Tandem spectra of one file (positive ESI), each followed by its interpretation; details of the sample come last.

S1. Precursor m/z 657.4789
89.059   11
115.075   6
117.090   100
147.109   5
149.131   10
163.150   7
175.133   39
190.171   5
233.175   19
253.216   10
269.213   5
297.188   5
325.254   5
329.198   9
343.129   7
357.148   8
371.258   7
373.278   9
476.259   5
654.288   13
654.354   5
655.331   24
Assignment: [M+H]+ of C33H68O12, probably PPG (11), CC(O)COC(C)COC(C)COC(C)COC(C)COC(C)COC(C)COC(C)COC(C)COC(C)COC(C)CO. This scan alone may not settle the call. RT 244 s.
Peak assignments: 89.059 C4H9O2+; 115.075 C6H11O2+; 117.090 C6H13O2+; 175.133 C9H19O3+; 297.188 C13H29O7+
Candidates for C33H68O12 [M+H]+, with the chance of each: PPG (11), CC(O)COC(C)COC(C)COC(C)COC(C)COC(C)COC(C)COC(C)COC(C)COC(C)COC(C)CO, p=77%; not listed, p=23%

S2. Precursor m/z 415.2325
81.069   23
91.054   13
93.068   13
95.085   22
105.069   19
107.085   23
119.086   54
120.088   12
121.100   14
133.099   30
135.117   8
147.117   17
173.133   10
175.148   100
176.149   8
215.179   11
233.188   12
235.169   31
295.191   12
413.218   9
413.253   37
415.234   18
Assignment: Likely formula C21H34O8 ([M+H]+, ion C21H35O8+). RT 244 s.
Peak assignments: 81.069 C6H9+; 91.054 C7H7+; 95.085 C7H11+; 105.069 C8H9+; 107.085 C8H11+; 119.086 C9H11+; 121.100 C9H13+; 135.117 C10H15+; 147.117 C11H15+; 175.148 C13H19+; 215.179 C16H23+; 233.188 C16H25O+ loss of C5H10O7; 235.169 C15H23O2+ loss of C6H12O6; 415.234 C21H35O8+ (precursor)
Candidates for C21H34O8 [M+H]+, with the chance of each: CC(=O)OC(C)C=CC1=C(C)CC(OC2OC(CO)C(O)C(O)C2O)CC1(C)C (in silico), p=11%; not listed, p=89%

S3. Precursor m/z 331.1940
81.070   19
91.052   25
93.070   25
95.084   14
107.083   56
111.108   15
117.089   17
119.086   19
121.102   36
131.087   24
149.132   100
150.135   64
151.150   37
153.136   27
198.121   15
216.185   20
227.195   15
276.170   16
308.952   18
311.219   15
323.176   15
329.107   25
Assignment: Small ions: 149.132 C11H17+. RT 244 s.

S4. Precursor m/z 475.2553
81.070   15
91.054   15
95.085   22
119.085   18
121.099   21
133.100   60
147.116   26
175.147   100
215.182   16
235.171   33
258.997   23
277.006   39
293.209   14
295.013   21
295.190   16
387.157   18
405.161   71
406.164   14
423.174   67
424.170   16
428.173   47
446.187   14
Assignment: Neutral losses: C6H12O6 to 295.190. Small ions: 147.116 C11H15+, 133.100 C10H13+, 119.085 C9H11+, 95.085 C7H11+, 91.054 C7H7+, 81.070 C6H9+. Commonly read as 91.054 (benzyl or tropylium), though other structures fit. RT 244 s.

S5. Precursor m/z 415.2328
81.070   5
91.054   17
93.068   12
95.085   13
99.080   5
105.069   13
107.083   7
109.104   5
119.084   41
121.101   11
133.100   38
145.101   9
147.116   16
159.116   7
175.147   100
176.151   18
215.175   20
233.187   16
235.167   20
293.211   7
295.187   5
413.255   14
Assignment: Likely formula C21H34O8 ([M+H]+, ion C21H35O8+). RT 245 s.
Peak assignments: 81.070 C6H9+; 91.054 C7H7+; 95.085 C7H11+; 99.080 C6H11O+; 105.069 C8H9+; 121.101 C9H13+; 133.100 C10H13+; 145.101 C11H13+; 147.116 C11H15+; 159.116 C12H15+; 175.147 C13H19+; 293.211 C18H29O3+ loss of C3H6O5

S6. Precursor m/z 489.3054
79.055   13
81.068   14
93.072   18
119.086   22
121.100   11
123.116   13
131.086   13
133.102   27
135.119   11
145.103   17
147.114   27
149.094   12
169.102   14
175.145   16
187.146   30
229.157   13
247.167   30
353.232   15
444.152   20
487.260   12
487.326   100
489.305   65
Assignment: Tentative composition C25H45O9+. Some main peaks are unassigned, so the spectrum may be mixed. RT 245 s.

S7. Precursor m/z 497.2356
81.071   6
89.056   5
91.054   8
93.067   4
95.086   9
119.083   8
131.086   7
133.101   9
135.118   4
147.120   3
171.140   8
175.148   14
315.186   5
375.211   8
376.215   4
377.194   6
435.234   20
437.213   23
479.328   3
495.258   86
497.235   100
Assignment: Neutral losses: C2H4O2 to 437.213. Small ions: 133.101 C10H13+, 91.054 C7H7+. RT 245 s.

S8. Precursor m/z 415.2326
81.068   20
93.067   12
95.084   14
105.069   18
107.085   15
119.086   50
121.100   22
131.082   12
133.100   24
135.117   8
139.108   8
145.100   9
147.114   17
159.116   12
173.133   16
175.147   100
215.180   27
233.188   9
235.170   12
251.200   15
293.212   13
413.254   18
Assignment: The ion is C21H35O8+. This scan alone may not settle the call. RT 246 s.

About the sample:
Species: Homo sapiens
MS platform: maXis
Preparation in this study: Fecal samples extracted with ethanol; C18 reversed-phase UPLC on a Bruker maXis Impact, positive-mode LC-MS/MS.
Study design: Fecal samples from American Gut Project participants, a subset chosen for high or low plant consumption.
Run details: extract: ethanol; method: C18 RP-UPLC, Bruker maXis Impact, positive mode; material: feces
Data set: AGP high/low plant consumption subset
